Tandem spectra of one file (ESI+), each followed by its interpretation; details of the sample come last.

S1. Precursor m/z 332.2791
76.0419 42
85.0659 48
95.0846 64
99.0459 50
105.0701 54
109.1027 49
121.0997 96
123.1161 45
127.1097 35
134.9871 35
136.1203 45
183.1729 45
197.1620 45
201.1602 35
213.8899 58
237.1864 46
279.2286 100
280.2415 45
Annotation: Low-mass fragments fit 109.1027 C8H13+, 105.0701 C8H9+. Candidate ion formulas, none certain: C18H38NO4+, score 0.45. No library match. Eluted at 444 s.

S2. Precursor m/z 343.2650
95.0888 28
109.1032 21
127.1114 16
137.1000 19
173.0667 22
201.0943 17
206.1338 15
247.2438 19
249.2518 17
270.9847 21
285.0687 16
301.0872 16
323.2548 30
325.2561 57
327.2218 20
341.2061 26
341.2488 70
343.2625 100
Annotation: Losses from the precursor: H2O to 325.2561. No formula scored well. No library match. Eluted at 460 s.

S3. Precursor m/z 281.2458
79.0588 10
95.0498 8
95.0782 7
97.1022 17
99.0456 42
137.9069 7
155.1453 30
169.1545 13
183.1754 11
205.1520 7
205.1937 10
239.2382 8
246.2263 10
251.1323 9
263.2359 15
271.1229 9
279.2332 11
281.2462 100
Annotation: Composition C18H33O2+; not identified further. This scan alone may not settle the call. Eluted at 463 s.

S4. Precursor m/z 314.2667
95.0476 15 C6H7O+
95.0861 15 C7H11+
97.0645 16 C6H9O+
125.0608 9 C7H9O2+
127.0752 18 C7H11O2+
135.0836 11
161.1325 13 C12H17+
208.1089 11
221.1947 15
225.0831 12
267.1676 10
271.1564 10
279.2303 100 C18H31O2+ (loss of H2O + NH3)
280.2337 17
281.2531 17
297.2388 40
298.2472 19
312.3241 11
Annotation: Best ion formula, uncertain: C18H36NO3+. This scan alone may not settle the call. Estimated probability 0.85. Eluted at 466 s.

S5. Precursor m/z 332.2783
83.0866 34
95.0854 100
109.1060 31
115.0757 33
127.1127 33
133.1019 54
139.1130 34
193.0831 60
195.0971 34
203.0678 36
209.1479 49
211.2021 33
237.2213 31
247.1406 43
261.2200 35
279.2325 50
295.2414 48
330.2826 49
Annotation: Low-mass fragments fit 83.0866 C6H11+. No formula scored well. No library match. Eluted at 473 s.

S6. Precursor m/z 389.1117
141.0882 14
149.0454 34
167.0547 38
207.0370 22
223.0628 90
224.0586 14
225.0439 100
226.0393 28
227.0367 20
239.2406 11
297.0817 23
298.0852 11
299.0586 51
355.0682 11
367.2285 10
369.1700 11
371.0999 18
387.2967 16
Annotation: Losses from the precursor: H2O to 371.0999. No formula scored well. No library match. Eluted at 498 s.

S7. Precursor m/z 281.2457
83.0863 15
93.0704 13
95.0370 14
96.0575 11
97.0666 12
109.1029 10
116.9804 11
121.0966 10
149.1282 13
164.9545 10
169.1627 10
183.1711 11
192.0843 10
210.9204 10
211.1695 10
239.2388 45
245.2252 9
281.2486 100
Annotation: Best ion formula, uncertain: C18H33O2+. This scan alone may not settle the call. Eluted at 500 s.

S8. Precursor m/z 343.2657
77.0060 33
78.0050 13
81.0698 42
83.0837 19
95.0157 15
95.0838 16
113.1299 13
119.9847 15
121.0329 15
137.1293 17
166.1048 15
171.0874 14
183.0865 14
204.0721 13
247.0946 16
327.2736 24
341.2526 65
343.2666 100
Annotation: No formula scored well. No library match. Eluted at 504 s.

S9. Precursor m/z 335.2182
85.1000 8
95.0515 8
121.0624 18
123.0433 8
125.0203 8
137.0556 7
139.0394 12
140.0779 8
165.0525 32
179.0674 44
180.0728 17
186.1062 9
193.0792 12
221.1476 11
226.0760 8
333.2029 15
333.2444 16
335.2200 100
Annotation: Low-mass fragments fit 85.1000 C6H13+. No formula scored well. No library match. Eluted at 515 s.

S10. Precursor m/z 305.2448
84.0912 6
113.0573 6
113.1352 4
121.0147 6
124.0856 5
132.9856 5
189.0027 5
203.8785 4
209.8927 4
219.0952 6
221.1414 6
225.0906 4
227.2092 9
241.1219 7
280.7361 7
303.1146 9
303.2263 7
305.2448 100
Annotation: Composition C18H34NaO2+; not identified further. Another ion of the same compound would help confirm this. Eluted at 521 s.

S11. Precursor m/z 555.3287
85.1006 5 C6H13+
117.9632 4
145.0870 7 C7H13O3+
155.0146 5
167.0688 5 C9H11O3+
239.2342 7 C16H31O+
299.2642 11
313.2747 100 C19H37O3+
314.2786 31
328.1007 5
346.9168 7
400.7574 5
466.0217 5
478.3306 7
505.6911 5
528.9820 6
538.4933 5
553.3104 8
Annotation: Best ion formula, uncertain: C26H52O10P+. Eluted at 521 s.

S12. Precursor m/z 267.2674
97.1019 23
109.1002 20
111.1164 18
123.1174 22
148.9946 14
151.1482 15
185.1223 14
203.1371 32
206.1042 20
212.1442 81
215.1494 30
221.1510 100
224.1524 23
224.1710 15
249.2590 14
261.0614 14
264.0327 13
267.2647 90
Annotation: Low-mass fragments fit 151.1482 C11H19+, 123.1174 C9H15+, 111.1164 C8H15+, 97.1019 C7H13+. No formula scored well. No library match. Eluted at 553 s.

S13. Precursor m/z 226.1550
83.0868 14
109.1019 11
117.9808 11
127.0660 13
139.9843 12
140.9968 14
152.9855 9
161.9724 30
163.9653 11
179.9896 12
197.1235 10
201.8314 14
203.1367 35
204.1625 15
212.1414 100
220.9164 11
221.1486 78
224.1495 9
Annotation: Low-mass fragments fit 109.1019 C8H13+, 83.0868 C6H11+. No formula scored well. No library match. Eluted at 575 s.

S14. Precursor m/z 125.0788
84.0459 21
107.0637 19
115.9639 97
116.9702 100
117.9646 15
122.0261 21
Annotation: Reads as inorganic or metal-containing ion. Estimated probability 0.80. Eluted at 603 s.

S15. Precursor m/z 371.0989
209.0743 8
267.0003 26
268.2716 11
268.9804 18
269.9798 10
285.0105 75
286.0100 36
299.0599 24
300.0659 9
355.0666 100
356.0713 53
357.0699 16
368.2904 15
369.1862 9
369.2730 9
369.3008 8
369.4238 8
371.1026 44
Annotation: Reads as siloxane background ion. Estimated probability 0.95. Eluted at 628 s.

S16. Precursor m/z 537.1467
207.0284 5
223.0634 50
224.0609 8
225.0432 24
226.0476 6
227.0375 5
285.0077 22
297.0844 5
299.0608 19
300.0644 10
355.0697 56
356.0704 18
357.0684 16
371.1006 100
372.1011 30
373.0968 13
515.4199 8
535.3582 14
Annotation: Reads as siloxane background ion. Estimated probability 0.95. Eluted at 628 s.

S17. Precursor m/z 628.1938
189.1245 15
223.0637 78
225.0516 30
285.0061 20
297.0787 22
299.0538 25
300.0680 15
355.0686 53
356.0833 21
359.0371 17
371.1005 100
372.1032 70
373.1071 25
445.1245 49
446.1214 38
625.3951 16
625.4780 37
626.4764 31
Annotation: Reads as siloxane background ion. This scan alone may not settle the call. Estimated probability 0.93. Eluted at 658 s.

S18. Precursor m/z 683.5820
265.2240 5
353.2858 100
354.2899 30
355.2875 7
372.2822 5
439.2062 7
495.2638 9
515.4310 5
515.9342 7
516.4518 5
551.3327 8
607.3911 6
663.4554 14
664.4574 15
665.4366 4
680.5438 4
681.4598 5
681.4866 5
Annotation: Candidate ion formulas, none certain: C41H79O7+, score 0.12. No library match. Eluted at 680 s.

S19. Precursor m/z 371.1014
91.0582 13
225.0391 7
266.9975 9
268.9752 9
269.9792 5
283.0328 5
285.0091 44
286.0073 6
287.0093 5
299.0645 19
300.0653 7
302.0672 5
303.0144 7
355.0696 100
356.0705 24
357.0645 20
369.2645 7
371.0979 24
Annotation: Reads as siloxane background ion. Estimated probability 0.95. Eluted at 683 s.

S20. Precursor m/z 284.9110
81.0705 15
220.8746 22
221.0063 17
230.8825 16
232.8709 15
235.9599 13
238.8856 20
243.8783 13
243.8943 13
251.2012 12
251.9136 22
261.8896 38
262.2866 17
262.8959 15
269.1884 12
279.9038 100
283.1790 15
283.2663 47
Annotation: Low-mass fragments fit 81.0705 C6H9+. No formula scored well. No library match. Eluted at 695 s.

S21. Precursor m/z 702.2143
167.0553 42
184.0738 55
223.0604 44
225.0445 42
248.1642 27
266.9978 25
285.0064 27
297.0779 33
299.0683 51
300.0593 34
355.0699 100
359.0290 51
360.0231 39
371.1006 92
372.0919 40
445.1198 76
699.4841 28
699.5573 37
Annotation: Reads as siloxane background ion. This scan alone may not settle the call. Estimated probability 0.93. Eluted at 705 s.

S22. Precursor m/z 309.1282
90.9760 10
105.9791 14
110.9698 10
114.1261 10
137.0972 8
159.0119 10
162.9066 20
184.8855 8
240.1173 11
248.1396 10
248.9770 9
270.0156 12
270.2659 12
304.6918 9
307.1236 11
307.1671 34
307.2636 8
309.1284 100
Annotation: Low-mass fragments fit 137.0972 C9H13O+, 114.1261 C7H16N+. No formula scored well. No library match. Eluted at 716 s.

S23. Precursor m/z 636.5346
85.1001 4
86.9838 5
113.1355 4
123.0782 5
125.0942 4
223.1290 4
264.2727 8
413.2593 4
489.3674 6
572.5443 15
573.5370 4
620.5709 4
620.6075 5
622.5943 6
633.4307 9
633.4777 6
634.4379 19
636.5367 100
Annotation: Low-mass fragments fit 85.1001 C6H13+. No formula scored well. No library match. Eluted at 722 s.

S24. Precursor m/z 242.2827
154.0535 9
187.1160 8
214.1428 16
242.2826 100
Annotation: Best ion formula, uncertain: C16H36N+. Eluted at 734 s.

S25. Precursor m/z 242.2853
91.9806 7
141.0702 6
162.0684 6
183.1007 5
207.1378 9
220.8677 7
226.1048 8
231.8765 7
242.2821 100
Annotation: Best ion formula, uncertain: C16H36N+. This scan alone may not settle the call. Eluted at 735 s.

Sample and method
Mass spectrometer: maXis
Sample metadata: run type: blank
Data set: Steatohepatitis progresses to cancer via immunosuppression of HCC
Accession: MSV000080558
